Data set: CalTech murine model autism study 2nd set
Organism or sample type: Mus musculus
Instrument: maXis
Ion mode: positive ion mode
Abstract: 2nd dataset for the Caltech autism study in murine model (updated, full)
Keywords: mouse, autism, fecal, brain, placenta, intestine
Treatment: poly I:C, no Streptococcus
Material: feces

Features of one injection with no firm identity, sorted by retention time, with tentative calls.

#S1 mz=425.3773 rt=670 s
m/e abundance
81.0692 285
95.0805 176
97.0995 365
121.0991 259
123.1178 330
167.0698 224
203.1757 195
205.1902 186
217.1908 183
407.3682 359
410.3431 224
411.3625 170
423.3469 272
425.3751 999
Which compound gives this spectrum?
Ion formula probably C30H49O+.

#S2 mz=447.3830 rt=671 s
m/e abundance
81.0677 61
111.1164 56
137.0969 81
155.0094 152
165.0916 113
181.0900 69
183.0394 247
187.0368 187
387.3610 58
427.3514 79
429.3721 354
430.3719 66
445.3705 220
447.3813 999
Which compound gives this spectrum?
C29H51O3+; most likely C29H50O3 as [M+H]+. No structure assigned.

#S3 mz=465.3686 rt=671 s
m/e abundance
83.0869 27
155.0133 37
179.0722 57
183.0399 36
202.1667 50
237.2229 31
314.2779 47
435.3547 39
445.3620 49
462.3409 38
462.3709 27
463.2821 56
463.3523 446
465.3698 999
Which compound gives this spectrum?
Ion formula probably C30H50NaO2+. A better scan would help confirm this.

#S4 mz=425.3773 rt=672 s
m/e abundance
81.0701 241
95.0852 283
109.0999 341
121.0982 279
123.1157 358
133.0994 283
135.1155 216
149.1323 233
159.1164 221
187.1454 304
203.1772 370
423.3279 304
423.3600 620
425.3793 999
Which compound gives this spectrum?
Fragments with one fitting formula: 159.1164 C12H15+, 149.1323 C11H17+, 123.1157 C9H15+, 95.0852 C7H11+, 81.0701 C6H9+. Formula: undetermined. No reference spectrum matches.

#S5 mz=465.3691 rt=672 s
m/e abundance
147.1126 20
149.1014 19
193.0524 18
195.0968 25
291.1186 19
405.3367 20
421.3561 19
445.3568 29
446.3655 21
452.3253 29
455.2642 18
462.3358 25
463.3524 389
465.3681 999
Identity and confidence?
The ion is C30H50NaO2+. This ion alone may not settle the call.

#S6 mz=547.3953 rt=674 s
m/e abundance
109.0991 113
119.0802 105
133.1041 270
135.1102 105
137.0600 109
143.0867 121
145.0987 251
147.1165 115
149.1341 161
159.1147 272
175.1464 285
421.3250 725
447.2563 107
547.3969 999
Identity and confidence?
Ion formula probably C31H56NaO6+.

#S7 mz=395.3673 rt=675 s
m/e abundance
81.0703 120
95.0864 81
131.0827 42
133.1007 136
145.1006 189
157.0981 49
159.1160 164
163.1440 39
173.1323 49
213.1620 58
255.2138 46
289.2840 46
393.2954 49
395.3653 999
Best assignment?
Ion formula probably C29H47+. A better scan would help confirm this.

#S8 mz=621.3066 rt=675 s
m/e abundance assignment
253.2128 37
348.2502 60
433.2366 42
447.2188 52 C31H29NO2+•
459.2217 40
460.2225 74
461.2309 90
533.2477 49
561.2833 153 C35H37N4O3+ (loss of C2H4O2)
562.2833 51
618.4765 79
619.3904 62
619.4837 58
621.3067 999 precursor
Annotation?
Ion formula probably C37H41N4O5+. Likely class: Tetrapyrroles and derivatives. Confidence 0.57.
Possible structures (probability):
- C=Cc1c(C)c2cc3nc(c4c5[nH]c(cc6nc(cc1[nH]2)C(C)=C6CC)c(C)c5C(=C)C4(O)C(=O)OC)C(CCC(=O)OCC)C3 as [M+H]+, p=21%
- C=Cc1c(C)c2cc3nc(c(CC(=O)OC)c4nc(cc5[nH]c(cc1[nH]2)c(C)c5CC)C(C)=C4C(=O)OC)C(CCC(=O)OC)C3C as [M+H-H2O]+, p=4%
- not listed, p=75%

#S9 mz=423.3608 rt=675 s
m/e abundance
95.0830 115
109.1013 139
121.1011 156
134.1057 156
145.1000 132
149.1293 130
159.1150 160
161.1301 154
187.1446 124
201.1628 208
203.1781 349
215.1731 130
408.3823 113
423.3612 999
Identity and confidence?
The ion is C30H47O+.

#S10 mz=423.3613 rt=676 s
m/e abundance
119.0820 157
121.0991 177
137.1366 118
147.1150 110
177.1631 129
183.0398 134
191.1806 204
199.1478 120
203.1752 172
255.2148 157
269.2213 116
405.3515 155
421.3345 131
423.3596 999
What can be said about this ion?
Ion formula probably C30H47O+.

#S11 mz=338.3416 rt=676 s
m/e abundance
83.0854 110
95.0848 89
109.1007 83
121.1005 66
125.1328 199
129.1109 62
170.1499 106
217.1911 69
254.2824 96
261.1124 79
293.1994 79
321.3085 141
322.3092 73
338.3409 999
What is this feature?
The ion is C22H44NO+. A better scan would help confirm this.

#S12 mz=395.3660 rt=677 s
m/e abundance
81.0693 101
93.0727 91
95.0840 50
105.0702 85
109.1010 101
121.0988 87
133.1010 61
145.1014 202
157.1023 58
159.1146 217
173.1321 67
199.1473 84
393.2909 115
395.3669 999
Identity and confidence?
Ion formula probably C29H47+.

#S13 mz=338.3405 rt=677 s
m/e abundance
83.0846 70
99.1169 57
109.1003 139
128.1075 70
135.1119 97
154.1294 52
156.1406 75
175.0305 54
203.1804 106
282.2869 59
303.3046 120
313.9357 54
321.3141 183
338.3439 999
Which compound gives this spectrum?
Mass differences fit NH3 to 321.3141. Fragments with one fitting formula: 135.1119 C5H15N2O2+, 109.1003 C8H13+, 99.1169 C7H15+, 83.0846 C6H11+. Formula: undetermined. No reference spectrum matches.

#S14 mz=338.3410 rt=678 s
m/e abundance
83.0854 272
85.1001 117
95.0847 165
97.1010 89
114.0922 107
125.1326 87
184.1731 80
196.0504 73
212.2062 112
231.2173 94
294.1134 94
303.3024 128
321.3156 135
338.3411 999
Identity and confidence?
The ion is C22H44NO+.

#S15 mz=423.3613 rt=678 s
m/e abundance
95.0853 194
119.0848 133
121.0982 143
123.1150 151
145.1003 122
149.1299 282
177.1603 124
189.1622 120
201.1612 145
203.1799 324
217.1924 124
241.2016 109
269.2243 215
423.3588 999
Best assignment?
Ion formula probably C30H47O+.

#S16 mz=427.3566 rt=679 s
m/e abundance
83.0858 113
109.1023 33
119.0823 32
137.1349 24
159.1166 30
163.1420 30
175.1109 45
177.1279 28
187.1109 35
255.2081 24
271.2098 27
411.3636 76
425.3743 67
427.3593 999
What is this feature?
Fragments with one fitting formula: 159.1166 C12H15+, 83.0858 C6H11+. Formula: undetermined. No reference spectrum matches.

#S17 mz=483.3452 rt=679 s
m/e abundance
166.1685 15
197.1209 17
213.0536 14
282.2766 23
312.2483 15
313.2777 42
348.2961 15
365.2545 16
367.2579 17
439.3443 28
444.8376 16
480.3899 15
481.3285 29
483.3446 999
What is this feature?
Ion formula probably C31H47O4+. A better scan would help confirm this.

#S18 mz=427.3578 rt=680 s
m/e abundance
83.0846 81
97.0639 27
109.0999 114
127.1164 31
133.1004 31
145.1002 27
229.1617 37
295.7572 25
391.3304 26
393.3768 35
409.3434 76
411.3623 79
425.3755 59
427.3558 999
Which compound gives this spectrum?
Ion formula probably C29H47O2+. A better scan would help confirm this.

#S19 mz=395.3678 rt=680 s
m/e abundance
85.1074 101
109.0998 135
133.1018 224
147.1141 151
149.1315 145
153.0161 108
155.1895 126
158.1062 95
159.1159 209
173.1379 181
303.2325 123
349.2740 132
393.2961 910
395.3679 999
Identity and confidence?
Fragments with one fitting formula: 159.1159 C12H15+, 149.1315 C11H17+. Formula: undetermined. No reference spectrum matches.

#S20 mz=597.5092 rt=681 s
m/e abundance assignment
135.1156 34
151.1483 33
217.1953 129
235.2043 152 C16H27O+
253.2151 206 C16H29O2+
254.2207 34
281.2437 34
299.2575 999 C18H35O3+
300.2605 148
597.5081 94 precursor
Best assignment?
Ion formula probably C36H69O6+. Confidence 0.81.

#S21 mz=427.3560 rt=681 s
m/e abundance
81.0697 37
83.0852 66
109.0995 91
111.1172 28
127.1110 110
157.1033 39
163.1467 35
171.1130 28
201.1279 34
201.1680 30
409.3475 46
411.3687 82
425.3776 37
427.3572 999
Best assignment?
Ion formula probably C29H47O2+.

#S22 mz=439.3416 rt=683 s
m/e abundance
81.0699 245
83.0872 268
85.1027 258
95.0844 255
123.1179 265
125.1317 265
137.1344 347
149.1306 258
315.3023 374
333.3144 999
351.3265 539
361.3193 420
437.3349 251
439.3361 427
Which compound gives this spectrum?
Fragments with one fitting formula: 125.1317 C9H17+, 95.0844 C7H11+, 81.0699 C6H9+. Formula: undetermined. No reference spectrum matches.

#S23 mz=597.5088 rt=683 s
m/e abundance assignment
83.0851 32
95.0848 37
121.0995 79
135.1158 55 C10H15+
147.1148 34
161.1295 41
217.1932 115 C16H25+
218.1960 37
235.2051 113 C16H27O+
253.2128 179
281.2458 92 C18H33O2+
299.2559 999 C18H35O3+
300.2601 183
597.5102 124 precursor
What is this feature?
Ion formula probably C36H69O6+. A better scan would help confirm this. Confidence 0.79.

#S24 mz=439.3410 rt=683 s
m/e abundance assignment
83.0844 200 C6H11+
97.1001 310 C7H13+
125.1302 110
127.0745 438 C7H11O2+
135.1144 129
139.1487 139
141.1626 110 C10H21+
147.1183 158
179.1067 110 C11H15O2+
207.1671 105
333.3150 500
351.3233 999 C23H43O2+ (loss of C3H4O3)
361.3107 148
437.3305 188
What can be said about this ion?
Ion formula probably C26H47O5+. Confidence 0.59.
Possible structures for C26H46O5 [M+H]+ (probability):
- CCCCCCCCCCCCCCCCCC=C1CC(CO)(COC(C)=O)OC1=O, p=10%
- not listed, p=90%

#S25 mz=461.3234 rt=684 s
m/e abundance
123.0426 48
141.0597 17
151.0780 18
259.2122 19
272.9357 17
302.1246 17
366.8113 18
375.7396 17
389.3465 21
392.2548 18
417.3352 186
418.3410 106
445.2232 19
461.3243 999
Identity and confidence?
Formula: undetermined. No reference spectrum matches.

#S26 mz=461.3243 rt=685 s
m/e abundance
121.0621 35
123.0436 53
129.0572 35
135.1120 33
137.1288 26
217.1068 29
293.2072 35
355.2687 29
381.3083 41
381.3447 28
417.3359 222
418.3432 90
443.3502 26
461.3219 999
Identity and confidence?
Fragments with one fitting formula: 135.1120 C5H15N2O2+, 123.0436 C7H7O2+. Formula: undetermined. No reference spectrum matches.

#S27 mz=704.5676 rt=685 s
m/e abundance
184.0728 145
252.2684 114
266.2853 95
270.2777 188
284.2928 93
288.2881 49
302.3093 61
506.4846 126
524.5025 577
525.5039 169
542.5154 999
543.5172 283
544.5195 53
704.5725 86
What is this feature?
The ion is C39H78NO9+.

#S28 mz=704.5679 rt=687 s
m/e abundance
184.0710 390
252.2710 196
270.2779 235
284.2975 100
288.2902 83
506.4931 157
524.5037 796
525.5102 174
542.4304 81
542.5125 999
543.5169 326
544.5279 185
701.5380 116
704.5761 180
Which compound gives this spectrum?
Mass differences fit C6H10O5 to 542.5125, C6H12O6 to 524.5037. Formula: undetermined. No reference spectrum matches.

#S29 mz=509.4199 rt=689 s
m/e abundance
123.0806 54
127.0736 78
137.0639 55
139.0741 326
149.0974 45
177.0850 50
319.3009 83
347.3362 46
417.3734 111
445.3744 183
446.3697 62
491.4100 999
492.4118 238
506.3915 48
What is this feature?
Ion formula probably C31H57O5+. A better scan would help confirm this.
